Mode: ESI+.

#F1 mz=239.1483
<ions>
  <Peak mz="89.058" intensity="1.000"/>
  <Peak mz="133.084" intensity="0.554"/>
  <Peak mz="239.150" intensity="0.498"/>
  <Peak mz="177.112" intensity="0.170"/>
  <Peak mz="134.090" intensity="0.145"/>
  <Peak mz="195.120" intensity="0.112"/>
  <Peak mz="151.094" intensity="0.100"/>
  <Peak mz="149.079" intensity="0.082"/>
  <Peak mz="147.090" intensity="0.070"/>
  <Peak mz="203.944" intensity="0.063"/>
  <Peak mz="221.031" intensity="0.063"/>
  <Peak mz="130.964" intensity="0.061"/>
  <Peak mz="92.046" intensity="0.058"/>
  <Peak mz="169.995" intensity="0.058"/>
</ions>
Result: Composition C10H23O6+; not identified further. This scan alone may not settle the call. Some main peaks are unassigned, so the spectrum may be mixed. Retention 82 s.

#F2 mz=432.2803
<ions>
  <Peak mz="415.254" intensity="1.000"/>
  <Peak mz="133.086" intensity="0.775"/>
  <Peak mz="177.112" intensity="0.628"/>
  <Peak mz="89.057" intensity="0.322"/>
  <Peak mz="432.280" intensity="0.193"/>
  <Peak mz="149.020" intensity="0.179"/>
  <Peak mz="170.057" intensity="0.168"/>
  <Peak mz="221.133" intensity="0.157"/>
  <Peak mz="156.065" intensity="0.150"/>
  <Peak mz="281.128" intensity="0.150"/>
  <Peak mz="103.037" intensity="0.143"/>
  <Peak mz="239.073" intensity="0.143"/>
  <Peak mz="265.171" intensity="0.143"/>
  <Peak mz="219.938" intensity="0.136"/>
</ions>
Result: Tentative composition C18H42NO10+. Another ion of the same compound would help confirm this. Retention 80 s.

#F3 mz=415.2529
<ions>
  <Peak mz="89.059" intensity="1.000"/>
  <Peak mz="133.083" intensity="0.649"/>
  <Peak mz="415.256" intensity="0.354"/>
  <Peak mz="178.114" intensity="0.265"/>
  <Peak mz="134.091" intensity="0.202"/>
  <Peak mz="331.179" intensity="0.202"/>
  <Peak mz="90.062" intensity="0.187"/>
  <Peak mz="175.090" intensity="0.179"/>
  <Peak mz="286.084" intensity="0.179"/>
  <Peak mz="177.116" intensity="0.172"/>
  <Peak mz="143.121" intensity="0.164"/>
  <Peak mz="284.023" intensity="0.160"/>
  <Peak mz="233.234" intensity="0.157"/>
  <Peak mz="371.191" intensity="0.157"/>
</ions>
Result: [M+H]+ of C18H38O10, probably Nonaethylene glycol, OCCOCCOCCOCCOCCOCCOCCOCCOCCO. Some main peaks are unassigned, so the spectrum may be mixed. Retention 81 s.

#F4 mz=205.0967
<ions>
  <Peak mz="188.069" intensity="1.000" assignment="C11H10NO2+ (loss of NH3)"/>
  <Peak mz="146.059" intensity="0.300" assignment="C9H8NO+ (loss of C2H5NO)"/>
  <Peak mz="118.064" intensity="0.155" assignment="C8H8N+ (loss of C3H5NO2)"/>
  <Peak mz="143.074" intensity="0.133"/>
  <Peak mz="170.062" intensity="0.111"/>
  <Peak mz="132.083" intensity="0.106"/>
  <Peak mz="144.080" intensity="0.103" assignment="C10H10N+ (loss of CH3NO2)"/>
  <Peak mz="117.056" intensity="0.093"/>
  <Peak mz="145.080" intensity="0.085"/>
  <Peak mz="116.071" intensity="0.069" assignment="C5H10NO2+ (loss of C6H3N)"/>
  <Peak mz="115.052" intensity="0.062"/>
  <Peak mz="81.044" intensity="0.059" assignment="C4H5N2+"/>
  <Peak mz="130.066" intensity="0.054"/>
  <Peak mz="159.093" intensity="0.054"/>
</ions>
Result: Ion C11H13N2O2+, likely [M+H]+ of C11H12N2O2; structure open. This scan alone may not settle the call. Retention 76 s.
Structure candidates for C11H12N2O2 [M+H]+, most likely first: 32% Tryptophan, NC(Cc1c[nH]c2ccccc12)C(=O)O | 12% 2-(1H-indol-3-ylmethylamino)acetic acid, O=C(O)CNCc1c[nH]c2ccccc12 | 56% not listed

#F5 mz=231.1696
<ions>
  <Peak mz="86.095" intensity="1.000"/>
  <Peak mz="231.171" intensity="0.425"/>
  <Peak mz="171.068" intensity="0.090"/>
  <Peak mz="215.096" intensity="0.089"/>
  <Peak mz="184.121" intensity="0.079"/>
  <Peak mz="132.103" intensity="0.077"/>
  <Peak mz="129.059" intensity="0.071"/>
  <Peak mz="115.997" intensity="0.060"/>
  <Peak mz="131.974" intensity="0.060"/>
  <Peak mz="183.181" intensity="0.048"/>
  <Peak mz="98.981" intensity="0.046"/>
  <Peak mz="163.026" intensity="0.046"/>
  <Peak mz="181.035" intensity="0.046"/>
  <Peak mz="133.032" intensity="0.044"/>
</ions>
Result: Ion C11H23N2O3+, likely [M+H]+ of C11H22N2O3; structure open. Some main peaks are unassigned, so the spectrum may be mixed. Retention 60 s.

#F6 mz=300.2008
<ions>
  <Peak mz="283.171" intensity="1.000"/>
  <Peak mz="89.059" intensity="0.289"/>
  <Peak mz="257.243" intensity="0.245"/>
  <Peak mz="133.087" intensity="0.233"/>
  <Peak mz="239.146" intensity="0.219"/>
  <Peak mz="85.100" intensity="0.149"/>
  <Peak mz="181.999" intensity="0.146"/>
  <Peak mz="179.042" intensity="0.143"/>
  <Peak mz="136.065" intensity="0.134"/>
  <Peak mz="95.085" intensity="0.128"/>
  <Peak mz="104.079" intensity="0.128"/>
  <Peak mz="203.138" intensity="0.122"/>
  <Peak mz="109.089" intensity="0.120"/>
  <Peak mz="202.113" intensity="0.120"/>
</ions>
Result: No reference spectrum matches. Formula: undetermined. Fragments with one fitting formula: 95.085 C7H11+, 89.059 C4H9O2+, 85.100 C6H13+. Often a marker: 89.059 (polyethylene glycol unit); isomers are possible. Retention 79 s.

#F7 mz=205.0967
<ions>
  <Peak mz="188.070" intensity="1.000" assignment="C11H10NO2+ (loss of NH3)"/>
  <Peak mz="146.061" intensity="0.399"/>
  <Peak mz="132.081" intensity="0.177" assignment="C9H10N+ (loss of C2H3NO2)"/>
  <Peak mz="115.055" intensity="0.173"/>
  <Peak mz="118.064" intensity="0.153" assignment="C8H8N+ (loss of C3H5NO2)"/>
  <Peak mz="130.064" intensity="0.142" assignment="C9H8N+ (loss of C2H5NO2)"/>
  <Peak mz="144.080" intensity="0.128" assignment="C10H10N+ (loss of CH3NO2)"/>
  <Peak mz="142.068" intensity="0.091"/>
  <Peak mz="143.069" intensity="0.089"/>
  <Peak mz="116.062" intensity="0.068"/>
  <Peak mz="136.085" intensity="0.063"/>
  <Peak mz="162.021" intensity="0.058"/>
  <Peak mz="160.070" intensity="0.057"/>
  <Peak mz="117.070" intensity="0.048" assignment="C9H9+ (loss of C2H4N2O2)"/>
</ions>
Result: Ion C11H13N2O2+, likely [M+H]+ of C11H12N2O2; structure open. This scan alone may not settle the call. Retention 77 s.
Structure candidates for C11H12N2O2 [M+H]+, most likely first: 32% Tryptophan, NC(Cc1c[nH]c2ccccc12)C(=O)O | 12% 2-(1H-indol-3-ylmethylamino)acetic acid, O=C(O)CNCc1c[nH]c2ccccc12 | 56% not listed

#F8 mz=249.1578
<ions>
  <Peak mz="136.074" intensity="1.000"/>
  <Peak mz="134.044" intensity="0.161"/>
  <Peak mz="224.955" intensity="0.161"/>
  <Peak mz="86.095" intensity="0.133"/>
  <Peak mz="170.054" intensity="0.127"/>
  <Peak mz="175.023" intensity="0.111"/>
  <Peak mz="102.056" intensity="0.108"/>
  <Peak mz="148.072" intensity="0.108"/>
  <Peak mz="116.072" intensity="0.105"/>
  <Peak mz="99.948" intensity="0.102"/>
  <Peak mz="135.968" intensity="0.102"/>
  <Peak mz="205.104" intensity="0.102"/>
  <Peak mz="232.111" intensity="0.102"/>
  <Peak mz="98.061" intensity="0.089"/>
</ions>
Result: Tentative composition C12H22N2NaO2+. Another ion of the same compound would help confirm this. Retention 64 s.

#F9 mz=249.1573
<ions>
  <Peak mz="136.072" intensity="1.000" assignment="C6H11NNaO+"/>
  <Peak mz="154.081" intensity="0.253"/>
  <Peak mz="143.104" intensity="0.109"/>
  <Peak mz="245.032" intensity="0.109"/>
  <Peak mz="87.041" intensity="0.106"/>
  <Peak mz="209.036" intensity="0.104"/>
  <Peak mz="99.054" intensity="0.093" assignment="C4H7N2O+"/>
  <Peak mz="203.887" intensity="0.090"/>
  <Peak mz="86.064" intensity="0.088"/>
  <Peak mz="217.093" intensity="0.088"/>
  <Peak mz="173.996" intensity="0.082"/>
  <Peak mz="119.071" intensity="0.080"/>
  <Peak mz="243.954" intensity="0.080"/>
  <Peak mz="116.072" intensity="0.077"/>
</ions>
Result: Tentative composition C12H22N2NaO2+. Another ion of the same compound would help confirm this. Retention 65 s.

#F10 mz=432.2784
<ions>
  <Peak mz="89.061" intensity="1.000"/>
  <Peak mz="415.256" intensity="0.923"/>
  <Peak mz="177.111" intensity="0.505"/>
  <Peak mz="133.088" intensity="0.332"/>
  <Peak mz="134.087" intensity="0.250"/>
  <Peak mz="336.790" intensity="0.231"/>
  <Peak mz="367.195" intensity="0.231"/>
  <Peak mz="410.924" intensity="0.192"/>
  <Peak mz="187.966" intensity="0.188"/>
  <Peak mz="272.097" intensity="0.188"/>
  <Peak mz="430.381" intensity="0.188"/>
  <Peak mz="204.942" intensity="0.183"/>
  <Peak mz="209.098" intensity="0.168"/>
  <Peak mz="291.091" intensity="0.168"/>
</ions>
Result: Tentative composition C18H42NO10+. This spectrum alone may not be enough to confirm it. Retention 77 s.

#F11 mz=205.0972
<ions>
  <Peak mz="188.070" intensity="1.000" assignment="C11H10NO2+ (loss of NH3)"/>
  <Peak mz="146.058" intensity="0.499"/>
  <Peak mz="118.065" intensity="0.409" assignment="C8H8N+ (loss of C3H5NO2)"/>
  <Peak mz="143.072" intensity="0.315" assignment="C10H9N+•"/>
  <Peak mz="142.067" intensity="0.303"/>
  <Peak mz="159.091" intensity="0.208" assignment="C10H11N2+ tryptophan immonium"/>
  <Peak mz="115.051" intensity="0.170"/>
  <Peak mz="117.058" intensity="0.156"/>
  <Peak mz="91.057" intensity="0.148"/>
  <Peak mz="189.077" intensity="0.090"/>
  <Peak mz="144.008" intensity="0.086"/>
  <Peak mz="155.062" intensity="0.086"/>
  <Peak mz="82.063" intensity="0.082"/>
  <Peak mz="168.090" intensity="0.078"/>
</ions>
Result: [M+H]+ of C11H12N2O2, probably Tryptophan, NC(Cc1c[nH]c2ccccc12)C(=O)O. Class: Indoles and derivatives. This scan alone may not settle the call. Retention 75 s.
Structure candidates for C11H12N2O2 [M+H]+, most likely first: 79% Tryptophan, NC(Cc1c[nH]c2ccccc12)C(=O)O | 21% not listed

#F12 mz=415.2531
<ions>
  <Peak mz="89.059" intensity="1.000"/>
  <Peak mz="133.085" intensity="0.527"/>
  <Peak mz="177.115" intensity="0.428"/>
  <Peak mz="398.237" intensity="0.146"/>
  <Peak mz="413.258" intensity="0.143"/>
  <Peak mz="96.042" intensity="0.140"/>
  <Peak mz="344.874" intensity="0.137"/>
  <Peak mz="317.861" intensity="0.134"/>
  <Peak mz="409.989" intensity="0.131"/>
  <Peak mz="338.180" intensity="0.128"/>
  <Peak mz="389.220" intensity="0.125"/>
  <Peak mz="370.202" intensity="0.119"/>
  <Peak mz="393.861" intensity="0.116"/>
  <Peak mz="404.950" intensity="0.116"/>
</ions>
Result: [M+H]+ of C18H38O10, probably Nonaethylene glycol, OCCOCCOCCOCCOCCOCCOCCOCCOCCO. Some main peaks are unassigned, so the spectrum may be mixed. Retention 80 s.

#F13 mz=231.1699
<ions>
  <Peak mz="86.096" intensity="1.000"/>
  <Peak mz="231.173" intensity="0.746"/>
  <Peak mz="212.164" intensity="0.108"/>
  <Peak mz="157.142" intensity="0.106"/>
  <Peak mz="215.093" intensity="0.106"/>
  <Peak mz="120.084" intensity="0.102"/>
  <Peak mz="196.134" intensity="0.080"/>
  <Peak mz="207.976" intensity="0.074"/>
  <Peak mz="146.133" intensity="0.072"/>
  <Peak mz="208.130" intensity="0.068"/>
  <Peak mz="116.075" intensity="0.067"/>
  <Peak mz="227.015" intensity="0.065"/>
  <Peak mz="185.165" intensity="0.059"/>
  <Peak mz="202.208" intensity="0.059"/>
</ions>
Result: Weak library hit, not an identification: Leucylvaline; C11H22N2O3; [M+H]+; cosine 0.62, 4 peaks. Tentative formulas, best first: C11H23N2O3+ (24% of fragment height). Fragments with one fitting formula: 86.096 C5H12N+. Often a marker: 86.096 (leucine or isoleucine immonium); isomers are possible. Retention 68 s.

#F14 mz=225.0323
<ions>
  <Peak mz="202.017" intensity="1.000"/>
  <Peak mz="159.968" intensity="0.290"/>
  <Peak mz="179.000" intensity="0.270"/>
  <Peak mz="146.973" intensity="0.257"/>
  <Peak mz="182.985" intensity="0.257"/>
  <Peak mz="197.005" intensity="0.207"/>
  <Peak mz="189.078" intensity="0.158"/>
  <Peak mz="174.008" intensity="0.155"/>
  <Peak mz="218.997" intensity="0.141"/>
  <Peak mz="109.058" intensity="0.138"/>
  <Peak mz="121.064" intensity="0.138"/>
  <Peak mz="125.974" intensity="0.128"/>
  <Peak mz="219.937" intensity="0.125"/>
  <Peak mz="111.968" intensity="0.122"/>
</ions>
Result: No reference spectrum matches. Formula: undetermined. Neutral losses: C3H6 to 182.985. Fragments with one fitting formula: 121.064 C8H9O+. Retention 63 s.

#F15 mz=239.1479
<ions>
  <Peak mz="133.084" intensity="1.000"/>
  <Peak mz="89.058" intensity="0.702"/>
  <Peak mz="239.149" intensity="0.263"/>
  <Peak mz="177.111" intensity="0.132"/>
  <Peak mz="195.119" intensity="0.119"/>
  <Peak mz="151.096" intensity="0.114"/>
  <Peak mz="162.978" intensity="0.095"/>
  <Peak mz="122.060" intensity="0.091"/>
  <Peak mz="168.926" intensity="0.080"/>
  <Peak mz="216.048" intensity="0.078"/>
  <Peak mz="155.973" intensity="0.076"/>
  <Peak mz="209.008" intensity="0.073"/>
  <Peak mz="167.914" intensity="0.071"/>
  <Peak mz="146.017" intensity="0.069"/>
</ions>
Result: Composition C10H23O6+; not identified further. This scan alone may not settle the call. Some main peaks are unassigned, so the spectrum may be mixed. Retention 81 s.

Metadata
Species: Homo sapiens
MS platform: maXis
Preparation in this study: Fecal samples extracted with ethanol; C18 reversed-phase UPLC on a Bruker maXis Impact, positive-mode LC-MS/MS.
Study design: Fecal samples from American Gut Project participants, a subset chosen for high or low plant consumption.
Sample metadata: material: feces; method: C18 RP-UPLC, Bruker maXis Impact, positive mode; extract: ethanol
Project: AGP high/low plant consumption subset
